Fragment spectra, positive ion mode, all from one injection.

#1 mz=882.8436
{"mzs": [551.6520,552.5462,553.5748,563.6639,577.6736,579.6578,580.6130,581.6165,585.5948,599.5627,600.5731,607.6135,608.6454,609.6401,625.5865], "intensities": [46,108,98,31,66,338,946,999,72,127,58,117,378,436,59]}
Best ion formula, uncertain: C55H110NO6+. What was isolated is the M+2 isotope of that ion. RT = 1751 s

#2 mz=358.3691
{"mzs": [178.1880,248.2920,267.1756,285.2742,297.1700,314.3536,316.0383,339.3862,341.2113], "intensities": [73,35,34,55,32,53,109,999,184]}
Best ion formula, uncertain: C22H48NO2+. Much of the strong signal is not assigned to this ion. RT = 1753 s

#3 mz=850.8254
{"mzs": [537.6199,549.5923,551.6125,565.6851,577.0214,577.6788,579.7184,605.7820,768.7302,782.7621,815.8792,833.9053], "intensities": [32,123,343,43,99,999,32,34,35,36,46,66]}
Best ion formula, uncertain: C54H108NO5+. RT = 1754 s

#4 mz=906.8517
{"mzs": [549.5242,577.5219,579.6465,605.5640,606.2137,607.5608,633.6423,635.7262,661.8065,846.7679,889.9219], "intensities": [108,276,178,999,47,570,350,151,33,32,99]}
Ion formula C57H112NO6+; adduct and structure open. RT = 1756 s

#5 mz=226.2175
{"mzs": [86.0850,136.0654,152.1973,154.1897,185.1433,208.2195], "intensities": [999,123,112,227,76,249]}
Best ion formula, uncertain: C14H28NO+. A better scan would help confirm this. Much of the strong signal is not assigned to this ion. RT = 1756 s

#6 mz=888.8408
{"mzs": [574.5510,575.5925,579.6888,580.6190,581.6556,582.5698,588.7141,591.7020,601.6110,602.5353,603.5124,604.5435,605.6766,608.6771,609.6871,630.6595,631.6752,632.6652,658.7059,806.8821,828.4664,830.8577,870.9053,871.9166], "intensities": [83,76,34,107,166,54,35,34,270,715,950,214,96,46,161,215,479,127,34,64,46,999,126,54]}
Best ion formula, uncertain: C57H110NO5+. A better scan would help confirm this. RT = 1756 s

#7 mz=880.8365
{"mzs": [551.5716,579.6109,580.2885,607.6207], "intensities": [100,999,43,381], "ann": ["","C39H79O2+","",""]}
Best ion formula, uncertain: C55H110NO6+. RT = 1759 s

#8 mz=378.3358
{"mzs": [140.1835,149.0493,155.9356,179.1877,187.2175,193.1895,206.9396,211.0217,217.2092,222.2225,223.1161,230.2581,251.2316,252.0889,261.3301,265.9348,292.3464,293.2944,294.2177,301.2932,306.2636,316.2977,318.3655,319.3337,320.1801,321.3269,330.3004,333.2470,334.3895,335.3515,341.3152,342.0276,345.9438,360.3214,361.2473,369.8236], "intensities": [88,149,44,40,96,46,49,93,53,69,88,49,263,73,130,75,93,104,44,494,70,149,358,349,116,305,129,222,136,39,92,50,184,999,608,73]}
Ion formula C22H45NNaO2+; adduct and structure open. This ion alone may not settle the call. Much of the strong signal is not assigned to this ion. RT = 1759 s

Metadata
Organism: Homo sapiens
Mass spectrometer: LTQ Orbitrap Velos
Study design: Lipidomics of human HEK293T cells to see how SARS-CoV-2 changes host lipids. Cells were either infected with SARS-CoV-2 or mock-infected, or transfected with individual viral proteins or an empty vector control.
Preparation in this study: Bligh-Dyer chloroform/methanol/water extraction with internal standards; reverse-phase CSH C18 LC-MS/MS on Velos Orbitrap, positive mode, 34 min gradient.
Material: cells
Time: 48 h
Strain: HEK293T
Treatment: viral protein NSP5 C145A mutant plasmid
Project: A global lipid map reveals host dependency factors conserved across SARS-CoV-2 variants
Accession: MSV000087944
